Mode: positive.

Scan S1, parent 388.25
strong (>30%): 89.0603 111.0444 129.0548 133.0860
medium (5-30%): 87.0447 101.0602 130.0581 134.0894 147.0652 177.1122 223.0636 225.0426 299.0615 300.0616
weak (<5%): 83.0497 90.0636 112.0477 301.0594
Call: Fragments with one fitting formula: 111.0444 C6H7O2+, 101.0602 C5H9O2+, 89.0603 C4H9O2+, 87.0447 C4H7O2+. Commonly read as 89.0603 (polyethylene glycol unit), though other structures fit. No confident formula. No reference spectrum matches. Observed at 64.0 min.

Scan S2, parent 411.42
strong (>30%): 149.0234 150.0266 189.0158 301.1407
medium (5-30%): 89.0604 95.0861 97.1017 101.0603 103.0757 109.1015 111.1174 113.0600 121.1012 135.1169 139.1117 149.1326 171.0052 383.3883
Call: Fragments with one fitting formula: 113.0600 C6H9O2+, 111.1174 C8H15+, 109.1015 C8H13+, 103.0757 C5H11O2+, 101.0603 C5H9O2+, 97.1017 C7H13+, 95.0861 C7H11+, 89.0604 C4H9O2+. Commonly read as 89.0604 (polyethylene glycol unit), though other structures fit. No confident formula. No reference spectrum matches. Observed at 63.7 min.

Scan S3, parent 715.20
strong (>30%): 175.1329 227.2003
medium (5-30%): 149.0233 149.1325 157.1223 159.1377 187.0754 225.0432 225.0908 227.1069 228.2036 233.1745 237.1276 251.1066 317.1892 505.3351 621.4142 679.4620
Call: No confident formula. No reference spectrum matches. Observed at 63.8 min.

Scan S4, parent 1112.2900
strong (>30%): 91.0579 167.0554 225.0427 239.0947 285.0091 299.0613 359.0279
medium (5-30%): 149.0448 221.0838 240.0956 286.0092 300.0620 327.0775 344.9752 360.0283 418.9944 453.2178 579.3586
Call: Reads as siloxane background ion. Estimated probability 0.95. Observed at 63.6 min.

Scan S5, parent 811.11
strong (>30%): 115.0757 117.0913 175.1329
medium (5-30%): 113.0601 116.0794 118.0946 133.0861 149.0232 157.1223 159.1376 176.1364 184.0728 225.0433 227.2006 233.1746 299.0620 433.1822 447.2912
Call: Fragments with one fitting formula: 117.0913 C6H13O2+, 115.0757 C6H11O2+, 113.0601 C6H9O2+. No confident formula. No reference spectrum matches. Observed at 63.8 min.

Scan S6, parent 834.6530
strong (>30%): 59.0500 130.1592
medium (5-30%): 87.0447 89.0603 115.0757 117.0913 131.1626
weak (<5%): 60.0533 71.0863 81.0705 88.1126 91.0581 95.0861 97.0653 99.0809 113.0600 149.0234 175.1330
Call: Fragments with one fitting formula: 130.1592 C8H20N+, 117.0913 C6H13O2+, 115.0757 C6H11O2+, 89.0603 C4H9O2+, 87.0447 C4H7O2+, 59.0500 C3H7O+. No confident formula. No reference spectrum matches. Observed at 63.9 min.

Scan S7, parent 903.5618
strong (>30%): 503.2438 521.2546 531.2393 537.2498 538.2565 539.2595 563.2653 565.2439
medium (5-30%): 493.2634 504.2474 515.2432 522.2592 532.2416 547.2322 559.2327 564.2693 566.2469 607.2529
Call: No confident formula. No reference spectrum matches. Observed at 64.0 min.

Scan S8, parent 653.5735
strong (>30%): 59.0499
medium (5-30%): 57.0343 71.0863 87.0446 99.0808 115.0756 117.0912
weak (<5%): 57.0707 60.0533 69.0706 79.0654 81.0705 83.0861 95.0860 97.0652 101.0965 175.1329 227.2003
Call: Fragments with one fitting formula: 117.0912 C6H13O2+, 115.0756 C6H11O2+, 99.0808 C6H11O+, 87.0446 C4H7O2+, 71.0863 C5H11+, 59.0499 C3H7O+, 57.0343 C3H5O+. No confident formula. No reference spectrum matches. Observed at 63.7 min.

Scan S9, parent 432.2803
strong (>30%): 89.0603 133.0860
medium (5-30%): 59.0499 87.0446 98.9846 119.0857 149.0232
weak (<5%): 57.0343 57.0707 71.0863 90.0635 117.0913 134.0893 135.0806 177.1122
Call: Fragments with one fitting formula: 119.0857 C9H11+, 89.0603 C4H9O2+, 87.0446 C4H7O2+, 59.0499 C3H7O+. Commonly read as 89.0603 (polyethylene glycol unit), though other structures fit. No confident formula. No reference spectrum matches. Observed at 63.9 min.

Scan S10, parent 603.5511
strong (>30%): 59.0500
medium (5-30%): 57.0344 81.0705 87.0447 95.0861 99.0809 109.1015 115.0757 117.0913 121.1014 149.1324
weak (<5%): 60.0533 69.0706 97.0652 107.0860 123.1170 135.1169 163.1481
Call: Fragments with one fitting formula: 121.1014 C9H13+, 117.0913 C6H13O2+, 115.0757 C6H11O2+, 109.1015 C8H13+, 99.0809 C6H11O+, 95.0861 C7H11+, 87.0447 C4H7O2+, 81.0705 C6H9+, 59.0500 C3H7O+, 57.0344 C3H5O+. No confident formula. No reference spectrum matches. Observed at 63.8 min.

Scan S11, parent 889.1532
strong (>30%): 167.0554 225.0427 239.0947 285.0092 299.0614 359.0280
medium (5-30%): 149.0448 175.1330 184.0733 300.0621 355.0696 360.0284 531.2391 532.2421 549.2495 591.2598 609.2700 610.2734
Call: Reads as siloxane background ion. Estimated probability 0.95. Observed at 64.1 min.

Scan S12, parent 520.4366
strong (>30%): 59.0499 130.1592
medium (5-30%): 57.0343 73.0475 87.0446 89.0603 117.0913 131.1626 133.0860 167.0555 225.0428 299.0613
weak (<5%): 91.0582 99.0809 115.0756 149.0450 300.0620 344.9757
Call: Fragments with one fitting formula: 130.1592 C8H20N+, 117.0913 C6H13O2+, 89.0603 C4H9O2+, 87.0446 C4H7O2+, 59.0499 C3H7O+, 57.0343 C3H5O+. Commonly read as 89.0603 (polyethylene glycol unit), though other structures fit. No confident formula. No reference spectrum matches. Observed at 63.9 min.

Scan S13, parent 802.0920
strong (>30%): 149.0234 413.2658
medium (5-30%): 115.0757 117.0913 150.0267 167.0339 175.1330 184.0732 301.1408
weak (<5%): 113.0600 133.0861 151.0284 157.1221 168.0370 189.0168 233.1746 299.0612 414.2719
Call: Fragments with one fitting formula: 117.0913 C6H13O2+, 115.0757 C6H11O2+. No confident formula. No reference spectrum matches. Observed at 63.8 min.

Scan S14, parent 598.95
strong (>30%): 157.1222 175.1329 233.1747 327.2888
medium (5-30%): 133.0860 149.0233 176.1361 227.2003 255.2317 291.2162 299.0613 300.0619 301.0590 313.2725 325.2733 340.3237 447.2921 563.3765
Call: No confident formula. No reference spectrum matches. Observed at 63.6 min.

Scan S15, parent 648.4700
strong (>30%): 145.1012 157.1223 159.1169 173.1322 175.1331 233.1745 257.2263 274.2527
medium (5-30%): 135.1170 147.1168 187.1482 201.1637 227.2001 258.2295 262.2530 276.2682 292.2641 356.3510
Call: Fragments with one fitting formula: 135.1170 C10H15+. No confident formula. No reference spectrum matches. Observed at 63.6 min.

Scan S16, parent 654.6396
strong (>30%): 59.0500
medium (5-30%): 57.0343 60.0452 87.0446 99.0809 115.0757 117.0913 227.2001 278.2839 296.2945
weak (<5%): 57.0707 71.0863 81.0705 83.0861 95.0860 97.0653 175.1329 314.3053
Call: Fragments with one fitting formula: 117.0913 C6H13O2+, 115.0757 C6H11O2+, 99.0809 C6H11O+, 87.0446 C4H7O2+, 60.0452 C2H6NO+, 59.0500 C3H7O+, 57.0343 C3H5O+. No confident formula. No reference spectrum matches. Observed at 64.0 min.

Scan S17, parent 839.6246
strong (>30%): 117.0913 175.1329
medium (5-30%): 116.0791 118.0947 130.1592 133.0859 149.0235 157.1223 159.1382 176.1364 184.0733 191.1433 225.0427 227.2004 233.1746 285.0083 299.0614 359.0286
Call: Fragments with one fitting formula: 130.1592 C8H20N+, 117.0913 C6H13O2+. No confident formula. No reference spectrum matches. Observed at 64.1 min.

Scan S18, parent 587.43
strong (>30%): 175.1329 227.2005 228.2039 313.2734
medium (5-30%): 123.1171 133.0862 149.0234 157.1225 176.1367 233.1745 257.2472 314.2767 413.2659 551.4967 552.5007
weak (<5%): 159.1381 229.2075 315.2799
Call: Fragments with one fitting formula: 123.1171 C9H15+. No confident formula. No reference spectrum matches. Observed at 63.6 min.

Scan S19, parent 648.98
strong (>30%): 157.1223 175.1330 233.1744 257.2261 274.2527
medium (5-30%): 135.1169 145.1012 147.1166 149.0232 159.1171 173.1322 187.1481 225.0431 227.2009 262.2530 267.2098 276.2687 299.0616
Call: Fragments with one fitting formula: 159.1171 C12H15+. No confident formula. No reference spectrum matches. Observed at 63.7 min.

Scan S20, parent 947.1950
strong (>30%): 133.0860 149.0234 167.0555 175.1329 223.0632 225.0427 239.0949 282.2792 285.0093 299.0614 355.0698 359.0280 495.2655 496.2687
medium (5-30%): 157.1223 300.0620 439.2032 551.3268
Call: No confident formula. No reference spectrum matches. Observed at 64.1 min.

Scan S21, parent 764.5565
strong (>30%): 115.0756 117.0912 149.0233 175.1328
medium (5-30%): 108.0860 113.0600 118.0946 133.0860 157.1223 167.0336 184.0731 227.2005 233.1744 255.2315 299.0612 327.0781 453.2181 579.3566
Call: Fragments with one fitting formula: 117.0912 C6H13O2+, 115.0756 C6H11O2+, 113.0600 C6H9O2+. No confident formula. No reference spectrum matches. Observed at 64.1 min.

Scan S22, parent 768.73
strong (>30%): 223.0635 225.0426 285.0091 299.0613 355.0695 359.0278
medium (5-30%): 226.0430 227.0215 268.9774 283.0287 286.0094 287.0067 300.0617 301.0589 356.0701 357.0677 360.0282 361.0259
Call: Reads as siloxane background ion. Estimated probability 0.95. Observed at 63.5 min.

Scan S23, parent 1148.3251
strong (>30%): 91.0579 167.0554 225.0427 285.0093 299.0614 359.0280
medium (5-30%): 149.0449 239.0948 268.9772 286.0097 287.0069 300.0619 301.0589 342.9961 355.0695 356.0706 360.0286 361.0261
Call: Reads as siloxane background ion. Estimated probability 0.95. Observed at 63.6 min.

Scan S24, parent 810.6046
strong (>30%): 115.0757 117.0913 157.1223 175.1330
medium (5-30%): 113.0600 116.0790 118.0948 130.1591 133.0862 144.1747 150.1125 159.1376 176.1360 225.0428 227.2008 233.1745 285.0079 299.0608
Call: Fragments with one fitting formula: 130.1591 C8H20N+, 117.0913 C6H13O2+, 115.0757 C6H11O2+, 113.0600 C6H9O2+. No confident formula. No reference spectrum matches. Observed at 64.0 min.

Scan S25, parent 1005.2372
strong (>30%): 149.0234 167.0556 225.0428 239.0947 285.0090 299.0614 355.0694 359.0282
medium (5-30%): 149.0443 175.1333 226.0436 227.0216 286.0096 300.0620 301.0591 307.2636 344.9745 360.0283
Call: Reads as siloxane background ion. Estimated probability 0.95. Observed at 64.1 min.

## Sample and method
Sample origin: Theonella swinhoei
Instrument: Q Exactive
Preparation in this study: Sponge extracts analysed by LC-MS on a Q Exactive; extraction phases and collision energy settings varied between runs.
Study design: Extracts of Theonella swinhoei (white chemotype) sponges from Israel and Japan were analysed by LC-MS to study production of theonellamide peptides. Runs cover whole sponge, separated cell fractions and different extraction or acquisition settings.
Study: Theonella swinhoei (white chemotype)
